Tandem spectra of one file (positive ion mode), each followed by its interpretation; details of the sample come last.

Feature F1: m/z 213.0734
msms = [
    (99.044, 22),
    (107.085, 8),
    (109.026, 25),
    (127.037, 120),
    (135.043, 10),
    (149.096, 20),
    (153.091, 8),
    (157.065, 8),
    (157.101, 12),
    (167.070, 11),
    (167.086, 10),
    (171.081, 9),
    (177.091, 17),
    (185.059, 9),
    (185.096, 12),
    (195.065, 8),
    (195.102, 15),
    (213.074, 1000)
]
Best ion formula, uncertain: C8H14NaO5+. tR 239 s.
Peak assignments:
99.044 C5H7O2+
109.026 C4H6NaO2+
127.037 C4H8NaO3+
135.043 C8H7O2+
213.074 C8H14NaO5+ precursor

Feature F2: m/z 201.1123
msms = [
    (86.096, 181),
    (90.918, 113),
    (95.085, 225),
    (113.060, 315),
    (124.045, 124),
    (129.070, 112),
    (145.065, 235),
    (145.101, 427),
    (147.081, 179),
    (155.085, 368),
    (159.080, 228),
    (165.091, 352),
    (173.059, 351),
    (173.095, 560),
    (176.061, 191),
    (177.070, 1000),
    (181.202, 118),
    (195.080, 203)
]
Mass differences fit 2 H2O to 165.091, 3 H2O to 147.081. Small ions: 113.060 C6H9O2+, 95.085 C7H11+. No confident formula. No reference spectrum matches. tR 240 s.

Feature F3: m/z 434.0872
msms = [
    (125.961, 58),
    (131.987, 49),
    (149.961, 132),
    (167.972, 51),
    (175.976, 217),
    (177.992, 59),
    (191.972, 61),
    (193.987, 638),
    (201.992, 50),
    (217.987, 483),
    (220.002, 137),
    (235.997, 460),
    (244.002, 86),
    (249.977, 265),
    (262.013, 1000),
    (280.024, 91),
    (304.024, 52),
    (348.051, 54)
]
Probably not a sample metabolite as such: iron adduct ion, FeC16H26O10+. tR 242 s.

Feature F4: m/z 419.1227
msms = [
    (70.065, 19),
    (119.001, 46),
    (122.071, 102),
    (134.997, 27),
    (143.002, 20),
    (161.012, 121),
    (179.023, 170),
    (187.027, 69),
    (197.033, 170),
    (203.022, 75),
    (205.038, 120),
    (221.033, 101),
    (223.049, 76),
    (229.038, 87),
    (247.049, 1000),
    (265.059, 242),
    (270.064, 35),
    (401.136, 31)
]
Reads as metal adduct ion. tR 242 s.

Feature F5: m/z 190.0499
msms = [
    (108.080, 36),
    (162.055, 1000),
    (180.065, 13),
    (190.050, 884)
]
C10H8NO3+; most likely C10H7NO3 as [M+H]+. No structure assigned. tR 244 s.
Candidates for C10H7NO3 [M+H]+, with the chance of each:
32% Kynurenic acid, O=C(O)c1cc(=O)c2ccccc2[nH]1
6% (8-hydroxyquinolin-2-yl) formate, O=COc1ccc2cccc(O)c2n1
3% 8-hydroxy-2-methylquinoline-5,6-dione, Cc1ccc2c(n1)C(O)=CC(=O)C2=O
59% something else
Peak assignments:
162.055 C9H8NO2+
190.050 C10H8NO3+ precursor

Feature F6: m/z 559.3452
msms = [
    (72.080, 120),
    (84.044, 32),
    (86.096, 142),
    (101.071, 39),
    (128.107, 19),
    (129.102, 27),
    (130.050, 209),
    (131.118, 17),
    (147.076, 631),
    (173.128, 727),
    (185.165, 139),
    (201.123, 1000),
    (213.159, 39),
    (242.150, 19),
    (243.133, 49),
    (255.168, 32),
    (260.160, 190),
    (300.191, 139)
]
Best ion formula, uncertain: C25H47N6O8+. tR 245 s.
Candidates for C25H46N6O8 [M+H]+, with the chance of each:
8% CCC(C)C(NC(=O)C(N)CO)C(=O)NC(C)C(=O)NC(C(=O)NC(C)C(=O)NC(C(=O)O)C(C)C)C(C)C
4% CCC(C)C(N)C(=O)NC(C(=O)NC(CO)C(=O)NC(C(=O)NC(CCC(N)=O)C(=O)O)C(C)CC)C(C)C (in silico)
4% CCC(C)C(N)C(=O)NC(C(=O)NC(C(=O)NC(C(=O)NC(CCC(N)=O)C(=O)O)C(C)O)C(C)C)C(C)C (in silico)
84% something else
Peak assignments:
72.080 C4H10N+
86.096 C5H12N+
130.050 C5H8NO3+
147.076 C5H11N2O3+
173.128 C8H17N2O2+
185.165 C10H21N2O+
201.123 C9H17N2O3+
243.133 C11H19N2O4+
260.160 C11H22N3O4+
300.191 C14H26N3O4+

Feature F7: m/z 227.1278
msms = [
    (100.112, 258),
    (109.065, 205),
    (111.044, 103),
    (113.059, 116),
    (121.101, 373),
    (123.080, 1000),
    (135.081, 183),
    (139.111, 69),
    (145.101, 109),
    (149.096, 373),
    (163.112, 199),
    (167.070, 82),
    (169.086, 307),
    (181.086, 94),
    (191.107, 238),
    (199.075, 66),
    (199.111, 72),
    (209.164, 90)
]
C12H19O4+; most likely C12H18O4 as [M+H]+. No structure assigned. tR 248 s.
Peak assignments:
109.065 C7H9O+
111.044 C6H7O2+
113.059 C6H9O2+
121.101 C9H13+
123.080 C8H11O+
135.081 C9H11O+
139.111 C9H15O+
145.101 C11H13+
149.096 C10H13O+
163.112 C11H15O+
167.070 C9H11O3+
169.086 C9H13O3+
181.086 C10H13O3+
191.107 C12H15O2+

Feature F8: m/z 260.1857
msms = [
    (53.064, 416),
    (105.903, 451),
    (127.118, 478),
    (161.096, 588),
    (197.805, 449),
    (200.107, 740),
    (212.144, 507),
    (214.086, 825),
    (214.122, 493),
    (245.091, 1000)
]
Best ion formula, uncertain: C13H26NO4+. This ion alone may not settle the call. tR 248 s.

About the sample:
MS platform: LTQ Orbitrap Elite
This injection: run type: blank
Study: Non-targted LC-MS/MS of Ostreopsis exometabolome from culture PPL extracts and PLTX standard
Keywords: Ostreopsis, DOM, exometabolome
